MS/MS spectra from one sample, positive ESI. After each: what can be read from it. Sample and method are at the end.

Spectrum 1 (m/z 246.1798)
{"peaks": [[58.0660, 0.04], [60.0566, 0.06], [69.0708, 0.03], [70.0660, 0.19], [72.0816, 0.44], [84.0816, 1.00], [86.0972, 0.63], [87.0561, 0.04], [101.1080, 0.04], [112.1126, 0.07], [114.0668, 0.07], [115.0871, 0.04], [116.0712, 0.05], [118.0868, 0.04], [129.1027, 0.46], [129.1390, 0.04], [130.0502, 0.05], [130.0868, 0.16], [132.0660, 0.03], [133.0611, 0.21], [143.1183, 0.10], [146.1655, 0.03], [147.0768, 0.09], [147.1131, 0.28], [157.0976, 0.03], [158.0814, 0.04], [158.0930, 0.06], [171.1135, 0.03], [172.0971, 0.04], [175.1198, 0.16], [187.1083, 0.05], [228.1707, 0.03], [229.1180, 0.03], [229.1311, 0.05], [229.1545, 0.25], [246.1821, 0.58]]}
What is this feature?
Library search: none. No formula scored well. Precursor loses NH3 to 229.1545. By mass alone: 158.0930 C6H12N3O2+, 147.1131 C6H15N2O2+, 147.0768 C5H11N2O3+, 143.1183 C7H15N2O+, 130.0868 C6H12NO2+, 129.1027 C6H13N2O+, 116.0712 C5H10NO2+, 114.0668 C4H8N3O+, 112.1126 C7H14N+. Retention 0.7 min.

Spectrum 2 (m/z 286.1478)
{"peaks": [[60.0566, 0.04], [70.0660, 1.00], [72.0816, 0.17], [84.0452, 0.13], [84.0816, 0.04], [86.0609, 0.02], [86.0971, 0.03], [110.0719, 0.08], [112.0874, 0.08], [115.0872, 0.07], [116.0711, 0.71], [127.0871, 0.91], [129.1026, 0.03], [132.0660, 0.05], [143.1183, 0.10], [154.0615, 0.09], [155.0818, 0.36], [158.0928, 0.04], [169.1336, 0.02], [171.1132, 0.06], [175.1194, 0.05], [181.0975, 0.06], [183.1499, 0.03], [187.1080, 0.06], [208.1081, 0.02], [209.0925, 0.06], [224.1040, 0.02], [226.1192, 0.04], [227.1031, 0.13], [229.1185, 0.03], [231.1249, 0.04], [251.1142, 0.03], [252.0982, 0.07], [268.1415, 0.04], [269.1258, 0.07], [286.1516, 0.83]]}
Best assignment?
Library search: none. No formula scored well. By mass alone: 127.0871 C6H11N2O+, 116.0711 C5H10NO2+, 115.0872 C5H11N2O+, 112.0874 C5H10N3+, 84.0452 C4H6NO+, 72.0816 C4H10N+, 70.0660 C4H8N+. Often a marker: 70.0660 (proline immonium); isomers are possible. Retention 0.8 min.

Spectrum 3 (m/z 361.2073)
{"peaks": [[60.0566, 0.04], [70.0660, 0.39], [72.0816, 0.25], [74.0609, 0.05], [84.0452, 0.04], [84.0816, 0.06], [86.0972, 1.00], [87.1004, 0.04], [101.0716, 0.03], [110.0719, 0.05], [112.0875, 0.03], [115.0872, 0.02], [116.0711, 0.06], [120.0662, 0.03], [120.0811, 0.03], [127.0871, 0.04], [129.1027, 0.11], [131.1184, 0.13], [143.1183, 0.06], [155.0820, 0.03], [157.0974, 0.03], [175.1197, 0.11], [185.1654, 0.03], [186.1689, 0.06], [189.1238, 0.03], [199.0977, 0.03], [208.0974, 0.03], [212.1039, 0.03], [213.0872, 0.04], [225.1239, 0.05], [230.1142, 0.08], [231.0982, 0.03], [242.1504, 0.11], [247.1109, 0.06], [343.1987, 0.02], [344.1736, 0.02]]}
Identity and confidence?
Ion formula probably C15H29N4O6+. A better scan would help confirm this. (p = 0.61). Retention 1.0 min.
Chance of each structure for C15H28N4O6 [M+H]+: 0.13 Ile-Gln-Thr, CCC(C)C(N)C(=O)NC(CCC(N)=O)C(=O)NC(C(=O)O)C(C)O; 0.04 Leu-Gln-Thr, CC(C)CC(N)C(=O)NC(CCC(N)=O)C(=O)NC(C(=O)O)C(C)O; 0.83 something else
Peak assignments: 70.0660 C4H8N+; 72.0816 C4H10N+; 74.0609 C3H8NO+; 84.0816 C5H10N+; 86.0972 C5H12N+; 110.0719 C5H8N3+; 116.0711 C5H10NO2+; 129.1027 C6H13N2O+; 131.1184 C6H15N2O+; 143.1183 C7H15N2O+; 175.1197 C6H15N4O2+; 225.1239 C11H17N2O3+; 230.1142 C9H16N3O4+; 242.1504 C11H20N3O3+

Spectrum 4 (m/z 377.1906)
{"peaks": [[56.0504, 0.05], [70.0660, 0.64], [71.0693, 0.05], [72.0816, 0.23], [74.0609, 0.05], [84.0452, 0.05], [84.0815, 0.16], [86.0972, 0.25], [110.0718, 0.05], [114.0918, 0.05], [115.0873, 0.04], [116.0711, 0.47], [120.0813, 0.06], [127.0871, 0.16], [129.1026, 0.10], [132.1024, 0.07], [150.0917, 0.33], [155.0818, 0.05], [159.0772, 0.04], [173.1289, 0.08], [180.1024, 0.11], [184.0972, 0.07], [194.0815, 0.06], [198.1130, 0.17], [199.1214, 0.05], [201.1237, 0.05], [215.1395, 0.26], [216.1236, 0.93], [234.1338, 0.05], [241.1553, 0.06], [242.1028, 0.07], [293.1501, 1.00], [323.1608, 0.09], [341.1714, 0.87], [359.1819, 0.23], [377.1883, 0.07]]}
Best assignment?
Ion C16H29N2O8+, likely [M+H]+ of C16H28N2O8; structure open. (p = 0.89). Retention 1.1 min.
Chance of each structure for C16H28N2O8 [M+H]+: 0.09 CC(C)C(NCC(=O)C(O)C(O)C(O)CO)C(=O)N1CCCC1C(=O)O (in silico); 0.05 CC(C)C(NCC1(O)OC(CO)C(O)C1O)C(=O)N1CCCC1C(=O)O (in silico); 0.86 something else
Peak assignments: 56.0504 C3H6N+; 70.0660 C4H8N+; 72.0816 C4H10N+; 74.0609 C3H8NO+; 84.0452 C4H6NO+; 84.0815 C5H10N+; 86.0972 C5H12N+; 114.0918 C6H12NO+; 115.0873 C5H11N2O+; 116.0711 C5H10NO2+; 120.0813 C8H10N+; 127.0871 C6H11N2O+; 129.1026 C6H13N2O+; 132.1024 C6H14NO2+; 150.0917 C9H12NO+; 155.0818 C7H11N2O2+; 173.1289 C8H17N2O2+; 180.1024 C10H14NO2+; 184.0972 C9H14NO3+; 194.0815 C10H12NO3+; 198.1130 C10H16NO3+; 201.1237 C9H17N2O3+; 215.1395 C10H19N2O3+; 216.1236 C10H18NO4+; 234.1338 C10H20NO5+; 241.1553 C12H21N2O3+; 242.1028 C11H16NO5+; 293.1501 C15H21N2O4+ (CH8O4 lost); 323.1608 C16H23N2O5+ (3 H2O lost); 341.1714 C16H25N2O6+ (2 H2O lost); 359.1819 C16H27N2O7+ (H2O lost)

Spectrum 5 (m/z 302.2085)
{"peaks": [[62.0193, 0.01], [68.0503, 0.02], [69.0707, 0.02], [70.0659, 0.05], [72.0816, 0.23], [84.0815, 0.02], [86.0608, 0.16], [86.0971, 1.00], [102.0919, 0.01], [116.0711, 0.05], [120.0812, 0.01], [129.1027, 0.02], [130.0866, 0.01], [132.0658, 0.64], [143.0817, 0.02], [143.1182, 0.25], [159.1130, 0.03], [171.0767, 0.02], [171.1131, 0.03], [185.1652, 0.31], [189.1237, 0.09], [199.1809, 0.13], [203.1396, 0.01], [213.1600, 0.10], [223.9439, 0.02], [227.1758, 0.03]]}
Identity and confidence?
Ion formula probably C14H28N3O4+. (p = 0.79). Retention 1.2 min.
Peak assignments: 70.0659 C4H8N+; 72.0816 C4H10N+; 86.0608 C4H8NO+; 86.0971 C5H12N+; 116.0711 C5H10NO2+; 132.0658 C5H10NO3+; 143.1182 C7H15N2O+; 185.1652 C10H21N2O+; 189.1237 C8H17N2O3+; 199.1809 C11H23N2O+; 213.1600 C11H21N2O2+ (C3H7NO2 lost)

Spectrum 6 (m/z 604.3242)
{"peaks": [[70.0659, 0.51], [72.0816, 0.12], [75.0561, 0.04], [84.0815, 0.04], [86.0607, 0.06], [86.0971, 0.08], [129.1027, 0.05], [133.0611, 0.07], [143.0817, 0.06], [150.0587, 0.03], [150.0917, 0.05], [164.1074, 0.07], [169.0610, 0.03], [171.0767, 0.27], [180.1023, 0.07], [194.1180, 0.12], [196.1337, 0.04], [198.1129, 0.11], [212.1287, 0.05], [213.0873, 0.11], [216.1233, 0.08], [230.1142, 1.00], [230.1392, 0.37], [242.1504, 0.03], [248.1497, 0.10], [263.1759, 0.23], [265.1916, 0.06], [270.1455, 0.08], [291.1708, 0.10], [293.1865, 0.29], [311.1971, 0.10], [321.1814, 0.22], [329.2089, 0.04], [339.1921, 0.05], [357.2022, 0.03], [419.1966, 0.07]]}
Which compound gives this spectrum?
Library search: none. Formula candidates: C31H46N3O9+ (100% of fragment height). By mass alone: 171.0767 C7H11N2O3+, 164.1074 C10H14NO+, 150.0917 C9H12NO+, 143.0817 C6H11N2O2+, 86.0971 C5H12N+, 86.0607 C4H8NO+, 72.0816 C4H10N+, 70.0659 C4H8N+. Often a marker: 70.0659 (proline immonium); isomers are possible. Retention 1.3 min.

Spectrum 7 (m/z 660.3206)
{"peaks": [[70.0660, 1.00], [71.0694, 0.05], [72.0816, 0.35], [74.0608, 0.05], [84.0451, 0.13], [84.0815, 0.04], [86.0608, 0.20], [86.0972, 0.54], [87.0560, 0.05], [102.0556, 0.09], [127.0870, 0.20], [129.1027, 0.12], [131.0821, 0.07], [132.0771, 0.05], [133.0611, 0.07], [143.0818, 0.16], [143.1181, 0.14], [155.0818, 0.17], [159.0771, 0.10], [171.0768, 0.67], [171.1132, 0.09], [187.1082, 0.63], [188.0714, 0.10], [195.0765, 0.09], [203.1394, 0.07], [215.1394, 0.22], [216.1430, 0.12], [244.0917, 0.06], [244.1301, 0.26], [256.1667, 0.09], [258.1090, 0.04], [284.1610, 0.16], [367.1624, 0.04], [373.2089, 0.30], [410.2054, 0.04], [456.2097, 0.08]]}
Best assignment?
Ion C27H46N7O12+, likely [M+H]+ of C27H45N7O12; structure open. A better scan would help confirm this. (p = 0.90). Retention 1.6 min.
Peak assignments: 70.0660 C4H8N+; 72.0816 C4H10N+; 74.0608 C3H8NO+; 84.0451 C4H6NO+; 84.0815 C5H10N+; 86.0608 C4H8NO+; 86.0972 C5H12N+; 87.0560 C3H7N2O+; 102.0556 C4H8NO2+; 127.0870 C6H11N2O+; 129.1027 C6H13N2O+; 131.0821 C5H11N2O2+; 132.0771 C4H10N3O2+; 133.0611 C4H9N2O3+; 143.0818 C6H11N2O2+; 143.1181 C7H15N2O+; 155.0818 C7H11N2O2+; 159.0771 C6H11N2O3+; 171.0768 C7H11N2O3+; 171.1132 C8H15N2O2+; 187.1082 C8H15N2O3+; 188.0714 C11H10NO2+; 195.0765 C9H11N2O3+; 203.1394 C9H19N2O3+; 215.1394 C10H19N2O3+; 244.1301 C10H18N3O4+; 256.1667 C12H22N3O3+; 258.1090 C10H16N3O5+; 284.1610 C13H22N3O4+

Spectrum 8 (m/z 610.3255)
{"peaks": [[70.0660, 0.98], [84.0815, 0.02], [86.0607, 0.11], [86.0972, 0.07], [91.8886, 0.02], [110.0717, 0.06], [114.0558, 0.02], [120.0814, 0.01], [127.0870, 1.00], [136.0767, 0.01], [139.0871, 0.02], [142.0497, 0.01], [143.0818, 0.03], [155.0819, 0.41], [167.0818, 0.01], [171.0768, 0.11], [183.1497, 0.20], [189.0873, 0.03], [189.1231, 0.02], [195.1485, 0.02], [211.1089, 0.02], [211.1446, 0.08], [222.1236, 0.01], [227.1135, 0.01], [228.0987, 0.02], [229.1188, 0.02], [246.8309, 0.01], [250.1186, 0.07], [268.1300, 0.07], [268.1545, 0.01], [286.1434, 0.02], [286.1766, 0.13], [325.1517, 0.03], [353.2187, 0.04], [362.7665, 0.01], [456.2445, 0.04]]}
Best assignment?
Ion formula probably C32H44N5O7+. The call may need more than this one scan. (p = 0.52). Retention 2.3 min.
Chance of each structure for C32H43N5O7 [M+H]+: 0.07 CC(C)CC(NC(=O)C(Cc1ccccc1)NC(=O)C(CO)NC(=O)C(N)Cc1ccccc1)C(=O)N1CCCC1C(=O)O (in silico); 0.03 CCC(C)C(NC(=O)C(Cc1ccccc1)NC(=O)C(CO)NC(=O)C(N)Cc1ccccc1)C(=O)N1CCCC1C(=O)O (in silico); 0.90 something else
Peak assignments: 70.0660 C4H8N+; 86.0607 C4H8NO+; 86.0972 C5H12N+; 110.0717 C5H8N3+; 127.0870 C6H11N2O+; 155.0819 C7H11N2O2+; 171.0768 C7H11N2O3+; 183.1497 C10H19N2O+; 211.1446 C11H19N2O2+; 250.1186 C12H16N3O3+; 268.1300 C12H18N3O4+; 286.1766 C13H24N3O4+; 353.2187 C17H29N4O4+

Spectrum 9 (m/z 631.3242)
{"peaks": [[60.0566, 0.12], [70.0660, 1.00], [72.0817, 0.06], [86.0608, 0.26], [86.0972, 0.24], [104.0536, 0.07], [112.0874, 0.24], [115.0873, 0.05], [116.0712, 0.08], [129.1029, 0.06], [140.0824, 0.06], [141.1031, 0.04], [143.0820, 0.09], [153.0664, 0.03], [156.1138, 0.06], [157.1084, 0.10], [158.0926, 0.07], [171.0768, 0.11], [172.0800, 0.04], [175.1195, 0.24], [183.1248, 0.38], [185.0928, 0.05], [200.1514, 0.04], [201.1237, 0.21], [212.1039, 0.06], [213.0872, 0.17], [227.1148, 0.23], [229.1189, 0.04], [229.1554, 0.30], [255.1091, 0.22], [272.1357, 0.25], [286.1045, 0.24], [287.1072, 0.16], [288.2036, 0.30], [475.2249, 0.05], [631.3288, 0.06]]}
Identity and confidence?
Ion C26H47N8O8S+, likely [M+H]+ of C26H46N8O8S; structure open. (p = 0.89). Retention 2.8 min.
Chance of each structure for C26H46N8O8S [M+H]+: 0.11 CSCCC(NC(=O)C(CC(=O)O)NC(=O)C(N)CCCNC(=N)N)C(=O)N1CCCC1C(=O)NC(CC(C)C)C(=O)O (in silico); 0.89 something else
Peak assignments: 70.0660 C4H8N+; 72.0817 C4H10N+; 86.0608 C4H8NO+; 86.0972 C5H12N+; 104.0536 C4H10NS+; 112.0874 C5H10N3+; 115.0873 C5H11N2O+; 116.0712 C5H10NO2+; 129.1029 C6H13N2O+; 140.0824 C6H10N3O+; 143.0820 C6H11N2O2+; 156.1138 C7H14N3O+; 157.1084 C6H13N4O+; 158.0926 C6H12N3O2+; 171.0768 C7H11N2O3+; 175.1195 C6H15N4O2+; 183.1248 C8H15N4O+; 200.1514 C8H18N5O+; 201.1237 C9H17N2O3+; 212.1039 C9H14N3O3+; 213.0872 C9H13N2O4+; 227.1148 C9H15N4O3+; 229.1554 C11H21N2O3+; 288.2036 C12H26N5O3+; 631.3288 C26H47N8O8S+ (precursor)

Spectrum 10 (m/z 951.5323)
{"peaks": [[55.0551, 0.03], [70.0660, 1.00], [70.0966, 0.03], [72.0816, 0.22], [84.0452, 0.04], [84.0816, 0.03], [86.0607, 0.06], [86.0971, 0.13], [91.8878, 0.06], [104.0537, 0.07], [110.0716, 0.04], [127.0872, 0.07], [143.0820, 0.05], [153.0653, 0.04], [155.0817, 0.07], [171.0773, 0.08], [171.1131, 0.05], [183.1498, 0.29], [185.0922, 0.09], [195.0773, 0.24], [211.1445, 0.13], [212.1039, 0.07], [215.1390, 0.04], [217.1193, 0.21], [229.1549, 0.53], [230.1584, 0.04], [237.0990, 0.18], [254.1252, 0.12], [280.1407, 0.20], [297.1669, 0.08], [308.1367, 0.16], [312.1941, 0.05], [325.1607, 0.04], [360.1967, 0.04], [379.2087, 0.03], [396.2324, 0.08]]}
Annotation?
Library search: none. No formula scored well. By mass alone: 171.0773 C7H11N2O3+, 143.0820 C6H11N2O2+, 127.0872 C6H11N2O+, 86.0971 C5H12N+, 86.0607 C4H8NO+, 72.0816 C4H10N+, 70.0660 C4H8N+. Often a marker: 70.0660 (proline immonium); isomers are possible. Retention 4.2 min.

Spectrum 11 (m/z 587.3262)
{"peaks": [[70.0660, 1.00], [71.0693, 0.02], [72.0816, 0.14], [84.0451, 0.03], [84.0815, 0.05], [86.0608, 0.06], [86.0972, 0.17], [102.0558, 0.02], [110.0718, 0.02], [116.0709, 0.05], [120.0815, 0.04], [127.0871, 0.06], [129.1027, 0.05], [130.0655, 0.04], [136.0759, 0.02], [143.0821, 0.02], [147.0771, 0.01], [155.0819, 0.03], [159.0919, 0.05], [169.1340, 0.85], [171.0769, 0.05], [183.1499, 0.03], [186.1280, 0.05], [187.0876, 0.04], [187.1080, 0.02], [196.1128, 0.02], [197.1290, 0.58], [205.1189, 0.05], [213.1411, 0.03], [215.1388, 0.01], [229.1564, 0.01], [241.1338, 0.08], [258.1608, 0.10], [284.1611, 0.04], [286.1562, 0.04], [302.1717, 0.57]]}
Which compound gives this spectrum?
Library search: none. Formula candidates: C22H47N6O12+ (100% of fragment height). By mass alone: 171.0769 C7H11N2O3+, 169.1340 C9H17N2O+, 127.0871 C6H11N2O+, 86.0972 C5H12N+, 86.0608 C4H8NO+, 72.0816 C4H10N+, 70.0660 C4H8N+. Often a marker: 86.0972 (leucine or isoleucine immonium), 70.0660 (proline immonium); isomers are possible. Retention 4.4 min.

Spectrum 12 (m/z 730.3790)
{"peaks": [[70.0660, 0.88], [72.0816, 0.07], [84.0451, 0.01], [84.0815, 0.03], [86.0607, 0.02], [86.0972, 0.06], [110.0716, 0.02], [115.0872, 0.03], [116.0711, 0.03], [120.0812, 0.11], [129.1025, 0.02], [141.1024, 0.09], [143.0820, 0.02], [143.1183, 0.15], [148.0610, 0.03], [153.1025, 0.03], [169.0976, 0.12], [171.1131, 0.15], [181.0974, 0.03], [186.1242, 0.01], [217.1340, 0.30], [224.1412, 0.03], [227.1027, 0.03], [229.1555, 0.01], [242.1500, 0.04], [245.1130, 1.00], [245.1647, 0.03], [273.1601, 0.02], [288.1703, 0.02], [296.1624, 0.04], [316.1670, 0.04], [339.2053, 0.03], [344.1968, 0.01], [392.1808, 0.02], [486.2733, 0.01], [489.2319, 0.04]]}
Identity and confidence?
Ion C35H52N7O10+, likely [M+H]+ of C35H51N7O10; structure open. Class: Carboxylic acids and derivatives. A better scan would help confirm this. (p = 0.85). Retention 4.6 min.
Chance of each structure for C35H51N7O10 [M+H]+: 0.12 CC(C)CC(NC(=O)CN)C(=O)NC(C)C(=O)N1CCCC1C(=O)NC(Cc1ccccc1)C(=O)N1CCCC1C(=O)NC(CCC(=O)O)C(=O)O (in silico); 0.88 something else
Peak assignments: 70.0660 C4H8N+; 72.0816 C4H10N+; 86.0972 C5H12N+; 120.0812 C8H10N+; 141.1024 C7H13N2O+; 143.1183 C7H15N2O+; 169.0976 C8H13N2O2+; 171.1131 C8H15N2O2+; 217.1340 C13H17N2O+; 242.1500 C11H20N3O3+; 316.1670 C17H22N3O3+

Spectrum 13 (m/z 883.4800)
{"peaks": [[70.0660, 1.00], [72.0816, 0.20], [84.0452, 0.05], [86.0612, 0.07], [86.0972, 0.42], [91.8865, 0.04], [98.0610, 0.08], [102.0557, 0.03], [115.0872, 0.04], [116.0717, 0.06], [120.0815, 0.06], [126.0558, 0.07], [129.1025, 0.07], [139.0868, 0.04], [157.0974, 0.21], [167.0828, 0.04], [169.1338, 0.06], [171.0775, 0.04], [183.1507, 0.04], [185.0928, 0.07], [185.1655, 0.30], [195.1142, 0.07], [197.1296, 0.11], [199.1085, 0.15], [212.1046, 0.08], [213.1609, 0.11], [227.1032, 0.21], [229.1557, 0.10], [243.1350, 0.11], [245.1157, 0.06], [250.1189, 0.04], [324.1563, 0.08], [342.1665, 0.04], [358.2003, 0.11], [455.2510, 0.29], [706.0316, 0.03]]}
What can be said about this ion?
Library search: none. No formula scored well. By mass alone: 157.0974 C7H13N2O2+, 129.1025 C6H13N2O+, 126.0558 C6H8NO2+, 120.0815 C8H10N+, 116.0717 C5H10NO2+, 98.0610 C5H8NO+, 86.0972 C5H12N+, 72.0816 C4H10N+, 70.0660 C4H8N+. Often a marker: 86.0972 (leucine or isoleucine immonium), 70.0660 (proline immonium); isomers are possible. Retention 4.9 min.

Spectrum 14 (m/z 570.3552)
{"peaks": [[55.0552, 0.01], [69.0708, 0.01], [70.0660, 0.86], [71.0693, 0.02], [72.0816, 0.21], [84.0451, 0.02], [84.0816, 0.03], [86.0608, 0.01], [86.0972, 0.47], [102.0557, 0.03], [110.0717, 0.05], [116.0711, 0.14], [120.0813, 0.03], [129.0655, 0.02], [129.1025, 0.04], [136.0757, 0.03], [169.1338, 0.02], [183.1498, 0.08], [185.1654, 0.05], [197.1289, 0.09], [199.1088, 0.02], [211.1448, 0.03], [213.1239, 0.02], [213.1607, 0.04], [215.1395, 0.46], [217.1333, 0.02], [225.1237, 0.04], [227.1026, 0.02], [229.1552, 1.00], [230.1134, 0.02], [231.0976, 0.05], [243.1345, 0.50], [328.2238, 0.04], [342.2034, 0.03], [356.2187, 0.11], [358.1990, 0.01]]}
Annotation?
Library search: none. Formula candidates: C32H48N3O6+ (100% of fragment height). By mass alone: 116.0711 C5H10NO2+, 110.0717 C5H8N3+, 86.0972 C5H12N+, 72.0816 C4H10N+, 70.0660 C4H8N+. Often a marker: 86.0972 (leucine or isoleucine immonium), 70.0660 (proline immonium); isomers are possible. Retention 5.0 min.

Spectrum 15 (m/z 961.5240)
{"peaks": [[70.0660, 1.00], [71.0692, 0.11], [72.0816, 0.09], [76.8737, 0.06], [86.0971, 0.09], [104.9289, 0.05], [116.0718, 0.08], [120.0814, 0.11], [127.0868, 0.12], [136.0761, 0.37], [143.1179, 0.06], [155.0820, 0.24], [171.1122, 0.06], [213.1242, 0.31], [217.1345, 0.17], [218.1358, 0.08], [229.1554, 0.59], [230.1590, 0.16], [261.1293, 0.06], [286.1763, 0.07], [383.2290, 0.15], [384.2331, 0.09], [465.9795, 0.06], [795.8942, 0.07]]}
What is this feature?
Ion C49H70N9O11+, likely [M+H]+ of C49H69N9O11; structure open. The selected precursor is its M+1 isotope peak. (p = 0.70). Retention 6.3 min.

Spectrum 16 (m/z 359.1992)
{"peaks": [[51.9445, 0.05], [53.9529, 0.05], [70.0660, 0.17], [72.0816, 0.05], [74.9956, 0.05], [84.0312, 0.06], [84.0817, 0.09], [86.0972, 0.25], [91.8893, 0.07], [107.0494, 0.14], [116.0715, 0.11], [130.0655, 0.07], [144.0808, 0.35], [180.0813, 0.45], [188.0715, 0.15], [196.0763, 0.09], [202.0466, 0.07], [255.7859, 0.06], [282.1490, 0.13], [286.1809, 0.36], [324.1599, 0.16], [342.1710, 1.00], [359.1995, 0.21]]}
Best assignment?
Ion C20H27N2O4+, likely [M+H]+ of C20H26N2O4; structure open. (p = 0.74). Retention 6.5 min.
Chance of each structure for C20H26N2O4 [M+H]+: 0.15 O=C(O)CCCCCCCC1NC(C(=O)O)Cc2c1[nH]c1ccccc21 (in silico); 0.85 something else
Peak assignments: 70.0660 C4H8N+; 72.0816 C4H10N+; 84.0817 C5H10N+; 86.0972 C5H12N+; 107.0494 C7H7O+; 116.0715 C5H10NO2+; 130.0655 C9H8N+; 144.0808 C10H10N+; 180.0813 C13H10N+; 188.0715 C11H10NO2+; 196.0763 C13H10NO+; 282.1490 C18H20NO2+ (C2H7NO2 lost); 286.1809 C18H24NO2+ (C2H3NO2 lost); 324.1599 C20H22NO3+ (H2O + NH3 lost); 342.1710 C20H24NO4+ (NH3 lost); 359.1995 C20H27N2O4+ (precursor)

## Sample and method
Species: Bacteroides vulgatus
Mass spectrometer: Q Exactive
Preparation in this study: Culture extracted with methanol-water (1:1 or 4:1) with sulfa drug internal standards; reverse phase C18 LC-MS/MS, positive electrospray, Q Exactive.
Time: 6 h
Method: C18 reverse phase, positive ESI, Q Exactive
Extract: methanol-water 1:1
Strain: ATCC 8482
Treatment: chemical mixture added
Study: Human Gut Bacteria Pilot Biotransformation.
